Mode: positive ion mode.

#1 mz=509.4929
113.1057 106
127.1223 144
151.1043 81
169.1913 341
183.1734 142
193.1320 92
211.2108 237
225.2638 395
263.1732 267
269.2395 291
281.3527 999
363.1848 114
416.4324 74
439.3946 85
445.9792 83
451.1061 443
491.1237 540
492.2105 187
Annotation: Best ion formula, uncertain: C33H65O3+. This scan alone may not settle the call. Some main peaks are unassigned, so the spectrum may be mixed. Elutes at 70.5 min.

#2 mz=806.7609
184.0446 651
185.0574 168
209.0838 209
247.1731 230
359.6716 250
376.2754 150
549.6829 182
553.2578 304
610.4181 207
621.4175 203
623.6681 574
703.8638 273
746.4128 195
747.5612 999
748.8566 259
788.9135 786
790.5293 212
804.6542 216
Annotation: Best ion formula, uncertain: C51H100NO5+. This scan alone may not settle the call. Elutes at 70.5 min.

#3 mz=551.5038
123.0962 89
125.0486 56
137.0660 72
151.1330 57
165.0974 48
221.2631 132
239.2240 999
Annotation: Ion formula C35H67O4+; adduct and structure open. This scan alone may not settle the call. Elutes at 70.7 min.

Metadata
Species: Homo sapiens
Mass spectrometer: LTQ Orbitrap Velos
Preparation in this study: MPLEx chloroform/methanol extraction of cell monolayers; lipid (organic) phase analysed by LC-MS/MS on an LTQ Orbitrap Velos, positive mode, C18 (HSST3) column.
Sample metadata: strain: Calu-3; time: 0 h; treatment: mock infection; method: lipidomics LC-MS/MS, positive mode, C18 column, LTQ Orbitrap Velos; material: cultured lung cells, lipid extract; extract: MPLEx chloroform/methanol, organic phase (lipids)
Dataset: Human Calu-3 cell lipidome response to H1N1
